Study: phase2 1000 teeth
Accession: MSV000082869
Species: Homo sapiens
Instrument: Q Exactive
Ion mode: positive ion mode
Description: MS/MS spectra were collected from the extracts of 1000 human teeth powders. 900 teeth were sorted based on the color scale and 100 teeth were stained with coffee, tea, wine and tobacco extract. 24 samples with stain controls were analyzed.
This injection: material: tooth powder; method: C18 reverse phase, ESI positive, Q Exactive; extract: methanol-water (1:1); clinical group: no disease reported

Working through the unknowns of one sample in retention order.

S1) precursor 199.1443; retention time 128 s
[83.0493, 9] C5H7O+, [84.0445, 77] C4H6NO+, [85.0397, 29] C3H5N2O+, [86.0966, 16] C5H12N+, [88.1122, 66] C5H14N+, [91.0543, 4] C7H7+, [97.0397, 9] C4H5N2O+, [97.0648, 4] C6H9O+, [100.0758, 5] C5H10NO+ (C5H9NO lost), [105.0699, 4], [108.0683, 8], [121.0760, 13] C7H9N2+ (C3H10O2 lost), [153.1023, 100] C8H13N2O+ (C2H6O lost), [154.1227, 9] C9H16NO+ (CH3NO lost), [155.1180, 3], [171.1494, 4], [182.1175, 4] C10H16NO2+ (NH3 lost), [199.1439, 38] C10H19N2O2+ precursor
Identity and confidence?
C10H19N2O2+; most likely C10H18N2O2 as [M+H]+. No structure assigned. Likely class: Carboxylic acids and derivatives.
Ranked candidates for C10H18N2O2 [M+H]+: N-(3-methylbutyl)-5-oxopyrrolidine-2-carboxamide, CC(C)CCNC(=O)C1CCC(=O)N1 (in silico): 6% | CCC(C)CNC(=O)C1CCC(=O)N1 (in silico): 5% | other: 89%

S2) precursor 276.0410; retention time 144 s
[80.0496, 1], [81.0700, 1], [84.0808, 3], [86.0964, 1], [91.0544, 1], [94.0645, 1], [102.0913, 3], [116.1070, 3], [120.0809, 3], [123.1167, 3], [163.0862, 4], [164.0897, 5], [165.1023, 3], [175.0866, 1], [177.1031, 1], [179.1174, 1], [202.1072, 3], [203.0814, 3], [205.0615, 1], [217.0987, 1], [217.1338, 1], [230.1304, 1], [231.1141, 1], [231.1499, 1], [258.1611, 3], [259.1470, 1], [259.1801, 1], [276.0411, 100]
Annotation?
The ion is C10H11N3NaO3S+. This ion alone may not settle the call.

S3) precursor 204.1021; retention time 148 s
[94.0639, 6], [111.0441, 13] C6H7O2+ (C6H7N lost), [134.0964, 8] C9H12N+ (C3H2O2 lost), [148.1121, 10] C10H14N+ (C2O2 lost), [158.0965, 9] C11H12N+ (CH2O2 lost), [176.1062, 4] C11H14NO+ (CO lost), [186.0913, 100] C12H12NO+ (H2O lost), [204.1006, 17] C12H14NO2+ precursor
Which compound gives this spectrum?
C12H14NO2+; most likely C12H13NO2 as [M+H]+. No structure assigned.

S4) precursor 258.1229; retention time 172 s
[94.0654, 4], [108.0808, 5] C7H10N+, [120.0806, 4] C8H10N+, [134.0966, 4] C9H12N+, [149.1070, 3], [161.0709, 11] C9H9N2O+ (C5H7NO lost), [187.0867, 95] C11H11N2O+ (C3H5NO lost), [213.1022, 18] C13H13N2O+ (CH3NO lost), [241.0973, 4] C14H13N2O2+ (NH3 lost), [258.1237, 100] C14H16N3O2+ precursor
Annotation?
C14H16N3O2+; most likely C14H15N3O2 as [M+H]+. No structure assigned.

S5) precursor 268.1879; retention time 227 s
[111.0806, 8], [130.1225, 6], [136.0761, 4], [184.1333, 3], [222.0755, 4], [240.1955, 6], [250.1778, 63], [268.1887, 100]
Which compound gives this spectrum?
Mass differences fit H2O to 250.1778. Fragments with one fitting formula: 130.1225 C7H16NO+. Formula candidates: C13H27NNaO3+ 0.42.

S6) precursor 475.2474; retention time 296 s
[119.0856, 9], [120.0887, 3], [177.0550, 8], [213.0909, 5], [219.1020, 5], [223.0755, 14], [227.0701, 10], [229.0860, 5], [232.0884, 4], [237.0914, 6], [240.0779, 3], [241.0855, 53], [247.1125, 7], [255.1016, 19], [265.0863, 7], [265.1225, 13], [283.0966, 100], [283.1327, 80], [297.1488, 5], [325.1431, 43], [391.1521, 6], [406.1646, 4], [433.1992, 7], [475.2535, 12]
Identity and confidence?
Formula candidates: C30H35O5+ 0.86. Under C30H35O5+: fragment formulas: 325.1431 C20H21O4+, 297.1488 C19H21O3+, 283.1327 C18H19O3+, 283.0966 C17H15O4+, 265.1225 C18H17O2+, 265.0863 C17H13O3+, 255.1016 C16H15O3+, 247.1125 C18H15O+, 241.0855 C15H13O3+, 237.0914 C16H13O2+, 229.0860 C14H13O3+, 227.0701 C14H11O3+, 223.0755 C15H11O2+, 219.1020 C13H15O3+, 213.0909 C14H13O2+, 177.0550 C10H9O3+, 119.0856 C9H11+.

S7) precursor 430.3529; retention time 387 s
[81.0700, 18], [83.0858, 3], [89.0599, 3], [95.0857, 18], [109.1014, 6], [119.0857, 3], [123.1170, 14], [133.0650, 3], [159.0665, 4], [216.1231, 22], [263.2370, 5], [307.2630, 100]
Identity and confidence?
The ion is C24H48NO5+. Some main peaks are unassigned, so the spectrum may be mixed.
